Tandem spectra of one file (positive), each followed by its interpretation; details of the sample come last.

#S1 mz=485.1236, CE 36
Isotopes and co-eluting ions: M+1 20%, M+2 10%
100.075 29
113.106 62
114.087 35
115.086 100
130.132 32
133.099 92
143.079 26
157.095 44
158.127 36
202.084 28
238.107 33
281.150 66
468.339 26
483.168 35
Small ions: 130.132 C6H16N3+, 115.086 C5H11N2O+, 113.106 C6H13N2+, 100.075 C5H10NO+. No confident formula. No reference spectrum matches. RT = 470 s

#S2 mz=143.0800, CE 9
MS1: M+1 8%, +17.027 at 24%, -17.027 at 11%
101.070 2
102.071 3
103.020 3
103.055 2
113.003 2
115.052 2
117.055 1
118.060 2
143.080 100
Best ion formula, uncertain: C6H11N2O2+. Possibly formed in the source. RT = 514 s

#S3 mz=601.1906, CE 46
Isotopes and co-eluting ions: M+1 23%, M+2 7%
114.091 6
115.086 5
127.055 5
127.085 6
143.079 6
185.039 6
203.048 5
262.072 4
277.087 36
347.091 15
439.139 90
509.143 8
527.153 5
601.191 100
Best ion formula, uncertain: C21H38NaO18+. Confidence 0.83. RT = 480 s.
Assigned peaks: 601.191 precursor; 527.153 C18H32NaO16+ (loss of C3H6O2); 509.143 C18H30NaO15+ (loss of C3H8O3); 439.139 C17H27O13+; 347.091 C12H20NaO10+; 277.087 C9H18NaO8+; 185.039 C6H10NaO5+

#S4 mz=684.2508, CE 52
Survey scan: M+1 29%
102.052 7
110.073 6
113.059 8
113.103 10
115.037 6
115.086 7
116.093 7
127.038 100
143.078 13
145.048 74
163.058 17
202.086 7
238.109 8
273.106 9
Ion C24H46NO21+, likely [M+NH4]+ of C24H42O21; structure open. Confidence 0.89. RT = 499 s.
Assigned peaks: 163.058 C6H11O5+; 145.048 C6H9O4+; 127.038 C6H7O3+; 115.037 C5H7O3+; 113.059 C6H9O2+

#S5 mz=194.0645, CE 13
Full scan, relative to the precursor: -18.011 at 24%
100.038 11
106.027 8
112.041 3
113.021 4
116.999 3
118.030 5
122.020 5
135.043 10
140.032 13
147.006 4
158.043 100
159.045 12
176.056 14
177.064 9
Ion C6H12NO6+, likely [M+H]+ of C6H11NO6; structure open. Confidence 0.82. RT = 487 s.
Assigned peaks: 158.043 C6H8NO4+ (loss of 2 H2O); 140.032 C6H6NO3+ (loss of 3 H2O); 113.021 C5H5O3+ (loss of CH7NO3); 100.038 C4H6NO2+ (loss of C2H6O4)
Possible structures for C6H11NO6 [M+H]+ (probability): Glucuronamide, NC(=O)C1OC(O)C(O)C(O)C1O, p=0.32; 2-amino-2-deoxy-alpha-l-altropyranuronic acid, NC1C(O)OC(C(=O)O)C(O)C1O, p=0.03; something else, p=0.65

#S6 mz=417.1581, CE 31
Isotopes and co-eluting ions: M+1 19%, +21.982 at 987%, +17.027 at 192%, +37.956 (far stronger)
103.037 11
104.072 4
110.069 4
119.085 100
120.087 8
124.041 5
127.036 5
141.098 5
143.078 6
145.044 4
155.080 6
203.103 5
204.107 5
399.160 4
Small ions: 155.080 C7H11N2O2+, 119.085 C9H11+. No confident formula. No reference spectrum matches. RT = 457 s

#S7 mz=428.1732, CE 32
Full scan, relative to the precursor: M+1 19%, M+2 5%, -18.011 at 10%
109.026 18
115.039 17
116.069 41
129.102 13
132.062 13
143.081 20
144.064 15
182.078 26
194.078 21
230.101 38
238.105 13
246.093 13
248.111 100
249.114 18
Ion C16H30NO12+, likely [M+H]+ of C16H29NO12; structure open. This scan alone may not settle the call. Confidence 0.76. RT = 495 s.
Assigned peaks: 248.111 C10H18NO6+; 230.101 C10H16NO5+; 194.078 C10H12NO3+; 144.064 C6H10NO3+; 116.069 C5H10NO2+; 115.039 C5H7O3+

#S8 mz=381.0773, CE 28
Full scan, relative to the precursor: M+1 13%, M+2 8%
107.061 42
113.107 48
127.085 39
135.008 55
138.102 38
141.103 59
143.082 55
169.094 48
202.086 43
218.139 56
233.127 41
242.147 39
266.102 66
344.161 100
Small ions: 127.085 C6H11N2O+, 113.107 C6H13N2+. No confident formula. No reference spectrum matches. RT = 463 s

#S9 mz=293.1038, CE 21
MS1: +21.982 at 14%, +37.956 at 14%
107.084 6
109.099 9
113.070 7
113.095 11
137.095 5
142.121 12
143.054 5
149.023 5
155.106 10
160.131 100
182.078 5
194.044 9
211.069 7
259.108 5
Small ions: 113.095 C7H13O+, 113.070 C5H9N2O+. No confident formula. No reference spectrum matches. RT = 499 s

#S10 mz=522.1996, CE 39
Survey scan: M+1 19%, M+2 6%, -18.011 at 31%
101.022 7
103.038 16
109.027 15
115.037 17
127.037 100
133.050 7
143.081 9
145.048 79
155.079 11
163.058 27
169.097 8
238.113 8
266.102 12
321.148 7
Ion C18H36NO16+, likely [M+NH4]+ of C18H32O16; structure open. Confidence 0.85. RT = 467 s.
Assigned peaks: 163.058 C6H11O5+; 145.048 C6H9O4+; 127.037 C6H7O3+; 115.037 C5H7O3+; 109.027 C6H5O2+; 103.038 C4H7O3+; 101.022 C4H5O3+

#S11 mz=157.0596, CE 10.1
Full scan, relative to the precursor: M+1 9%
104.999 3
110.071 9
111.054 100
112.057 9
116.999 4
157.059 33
Likely O=C(O)C(O)Cc1c[nH]cn1 (C6H8N2O3, [M+H]+). This scan alone may not settle the call. Confidence 0.70. RT = 498 s.
Assigned peaks: 157.059 precursor; 111.054 C5H7N2O+ (loss of CH2O2)
Possible structures for C6H8N2O3 [M+H]+ (probability): O=C(O)C(O)Cc1c[nH]cn1, p=0.70; something else, p=0.30

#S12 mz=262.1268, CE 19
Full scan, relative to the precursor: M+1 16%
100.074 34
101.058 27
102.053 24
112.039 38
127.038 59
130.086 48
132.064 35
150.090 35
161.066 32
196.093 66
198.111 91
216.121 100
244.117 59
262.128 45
Ion C11H20NO6+, likely [M+H]+ of C11H19NO6; structure open. Confidence 0.74. RT = 471 s.
Assigned peaks: 262.128 precursor; 216.121 C10H18NO4+ (loss of CH2O2); 198.111 C10H16NO3+ (loss of CH2O2 + H2O); 150.090 C9H12NO+; 132.064 C5H10NO3+; 130.086 C6H12NO2+; 127.038 C6H7O3+; 112.039 C5H6NO2+; 102.053 C4H8NO2+; 101.058 C5H9O2+; 100.074 C5H10NO+
Possible structures for C11H21NO7 [M+H-H2O]+ (probability): CC(C)C(NCC(=O)C(O)C(O)C(O)CO)C(=O)O, p=0.19; something else, p=0.81

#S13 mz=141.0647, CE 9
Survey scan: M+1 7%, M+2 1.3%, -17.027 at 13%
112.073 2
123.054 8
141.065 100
Best ion formula, uncertain: C6H9N2O2+. Possibly formed in the source. Confidence 0.65. RT = 460 s.
Assigned peaks: 141.065 precursor; 123.054 C6H7N2O+ (loss of H2O)

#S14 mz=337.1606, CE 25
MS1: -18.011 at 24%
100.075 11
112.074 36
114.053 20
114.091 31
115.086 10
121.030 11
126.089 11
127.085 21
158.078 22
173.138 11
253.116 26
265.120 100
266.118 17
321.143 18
Small ions: 173.138 C7H17N4O+, 127.085 C6H11N2O+, 115.086 C5H11N2O+, 114.091 C6H12NO+, 112.074 C6H10NO+, 100.075 C5H10NO+. No confident formula. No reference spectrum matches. RT = 498 s

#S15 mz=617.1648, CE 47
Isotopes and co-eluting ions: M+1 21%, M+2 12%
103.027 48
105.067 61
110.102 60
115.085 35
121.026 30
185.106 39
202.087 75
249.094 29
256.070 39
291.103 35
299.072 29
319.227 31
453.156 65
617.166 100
Small ions: 115.085 C5H11N2O+. No confident formula. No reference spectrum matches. RT = 487 s

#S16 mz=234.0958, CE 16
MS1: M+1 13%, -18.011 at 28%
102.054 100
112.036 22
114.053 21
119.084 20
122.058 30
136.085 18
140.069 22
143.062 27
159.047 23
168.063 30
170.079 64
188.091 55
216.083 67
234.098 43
Best ion formula, uncertain: C9H16NO6+. The call may need more than this one scan. RT = 490 s

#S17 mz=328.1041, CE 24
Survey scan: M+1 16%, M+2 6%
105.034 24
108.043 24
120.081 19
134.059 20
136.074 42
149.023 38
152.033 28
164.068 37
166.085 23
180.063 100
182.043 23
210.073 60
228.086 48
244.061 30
Small ions: 166.085 C9H12NO2+, 136.074 C8H10NO+, 108.043 C6H6NO+. No confident formula. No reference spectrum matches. RT = 513 s

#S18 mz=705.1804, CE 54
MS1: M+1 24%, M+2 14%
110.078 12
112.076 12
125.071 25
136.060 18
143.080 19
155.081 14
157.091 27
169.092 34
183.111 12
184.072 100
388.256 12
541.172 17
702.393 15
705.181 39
Small ions: 143.080 C6H11N2O2+. No confident formula. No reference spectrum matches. RT = 495 s

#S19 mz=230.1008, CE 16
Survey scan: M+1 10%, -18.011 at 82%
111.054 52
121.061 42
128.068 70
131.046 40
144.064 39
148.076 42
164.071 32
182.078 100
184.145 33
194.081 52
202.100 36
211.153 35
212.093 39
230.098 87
Small ions: 144.064 C6H10NO3+, 111.054 C5H7N2O+. No confident formula. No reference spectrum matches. RT = 463 s

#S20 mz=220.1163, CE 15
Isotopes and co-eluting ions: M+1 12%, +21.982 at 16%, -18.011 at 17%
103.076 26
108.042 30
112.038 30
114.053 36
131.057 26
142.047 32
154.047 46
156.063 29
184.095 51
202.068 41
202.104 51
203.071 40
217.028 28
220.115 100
Ion formula C9H18NO5+; adduct and structure open. This scan alone may not settle the call. RT = 487 s

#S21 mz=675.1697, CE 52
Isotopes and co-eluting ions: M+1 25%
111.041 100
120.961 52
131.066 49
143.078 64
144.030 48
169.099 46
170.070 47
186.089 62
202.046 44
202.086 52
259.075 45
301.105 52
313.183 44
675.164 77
Small ions: 170.070 C10H8N3+. Tentative formulas, best first: C32H26F3N8O4S+ (score 0.11, explains 86%). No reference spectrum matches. RT = 492 s

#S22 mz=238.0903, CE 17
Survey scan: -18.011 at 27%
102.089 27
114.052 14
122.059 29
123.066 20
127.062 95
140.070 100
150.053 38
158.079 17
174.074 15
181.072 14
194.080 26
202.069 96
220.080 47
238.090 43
Best ion formula, uncertain: C8H16NO7+. Confidence 0.69. RT = 470 s.
Assigned peaks: 238.090 precursor; 220.080 C8H14NO6+ (loss of H2O); 202.069 C8H12NO5+ (loss of 2 H2O); 174.074 C7H12NO4+ (loss of CH2O2 + H2O); 158.079 C7H12NO3+ (loss of CH4O4); 140.070 C7H10NO2+ (loss of CH6O5); 123.066 C7H9NO+•; 122.059 C7H8NO+
Possible structures for C8H15NO7 [M+H]+ (probability): N-acetyl-glucosaminic acid, CC(=O)NC(C(=O)O)C(O)C(O)C(O)CO, p=0.24; Fructosyl-glycine, O=C(O)CNCC(=O)C(O)C(O)C(O)CO, p=0.08; something else, p=0.68

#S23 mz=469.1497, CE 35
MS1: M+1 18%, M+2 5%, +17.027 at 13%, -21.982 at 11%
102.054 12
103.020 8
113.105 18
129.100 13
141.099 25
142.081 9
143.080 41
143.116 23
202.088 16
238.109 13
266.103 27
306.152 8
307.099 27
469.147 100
Small ions: 143.080 C6H11N2O2+, 102.054 C4H8NO2+. No confident formula. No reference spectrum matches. RT = 470 s

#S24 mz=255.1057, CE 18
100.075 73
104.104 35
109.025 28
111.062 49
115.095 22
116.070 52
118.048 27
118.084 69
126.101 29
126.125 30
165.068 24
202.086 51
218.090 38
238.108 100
Small ions: 126.101 C6H12N3+, 118.048 C4H8NO3+, 116.070 C5H10NO2+, 100.075 C5H10NO+. No confident formula. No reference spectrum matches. RT = 457 s

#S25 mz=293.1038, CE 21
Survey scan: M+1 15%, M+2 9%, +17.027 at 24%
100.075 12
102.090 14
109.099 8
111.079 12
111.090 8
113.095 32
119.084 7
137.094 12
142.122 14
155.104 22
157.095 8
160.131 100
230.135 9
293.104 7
Small ions: 113.095 C7H13O+, 111.090 C6H11N2+, 102.090 C5H12NO+, 100.075 C5H10NO+. No confident formula. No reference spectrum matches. RT = 467 s

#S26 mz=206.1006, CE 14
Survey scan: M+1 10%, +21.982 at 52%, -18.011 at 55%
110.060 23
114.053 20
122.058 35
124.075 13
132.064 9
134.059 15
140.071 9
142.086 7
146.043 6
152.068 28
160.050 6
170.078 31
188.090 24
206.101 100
Ion C8H16NO5+, likely [M+H]+ of C8H15NO5; structure open. Confidence 0.84. RT = 467 s.
Assigned peaks: 206.101 precursor; 188.090 C8H14NO4+ (loss of H2O); 152.068 C8H10NO2+ (loss of 3 H2O); 146.043 C5H8NO4+ (loss of C3H8O); 142.086 C7H12NO2+ (loss of CH2O2 + H2O); 134.059 C8H8NO+ (loss of H8O4); 132.064 C5H10NO3+ (loss of C3H6O2); 124.075 C7H10NO+ (loss of CH6O4); 122.058 C7H8NO+ (loss of CH8O4); 114.053 C5H8NO2+ (loss of C3H8O3)
Possible structures for C8H15NO5 [M+H]+ (probability): Casuarine, OCC1C(O)C(O)C2C(O)C(O)CN12, p=0.19; something else, p=0.81

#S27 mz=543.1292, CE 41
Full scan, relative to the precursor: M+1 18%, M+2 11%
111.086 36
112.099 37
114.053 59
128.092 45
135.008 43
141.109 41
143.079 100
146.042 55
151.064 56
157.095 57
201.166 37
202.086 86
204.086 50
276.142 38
No confident formula. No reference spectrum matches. RT = 506 s

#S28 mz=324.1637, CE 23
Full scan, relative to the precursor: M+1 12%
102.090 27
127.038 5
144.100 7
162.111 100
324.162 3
Ion C13H26NO8+, likely [M+H]+ of C13H25NO8; structure open. Confidence 0.83. RT = 462 s.
Assigned peaks: 324.162 precursor; 162.111 C7H16NO3+; 144.100 C7H14NO2+; 127.038 C6H7O3+; 102.090 C5H12NO+

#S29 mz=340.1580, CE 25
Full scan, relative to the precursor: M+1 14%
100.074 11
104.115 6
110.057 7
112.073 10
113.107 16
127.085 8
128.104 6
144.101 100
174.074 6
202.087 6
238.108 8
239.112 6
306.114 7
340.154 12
Best ion formula, uncertain: C13H26NO9+. Confidence 0.58. RT = 460 s.
Assigned peaks: 340.154 precursor; 174.074 C7H12NO4+; 144.101 C7H14NO2+; 100.074 C5H10NO+

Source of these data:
Species: Homo sapiens
Instrument: Agilent 6550 QTOF
Material: follicular fluid
Clinical group: unexplained infertility
Method: HILIC positive mode
Sample: sample source: Follicular fluid; fertility status: UI
Data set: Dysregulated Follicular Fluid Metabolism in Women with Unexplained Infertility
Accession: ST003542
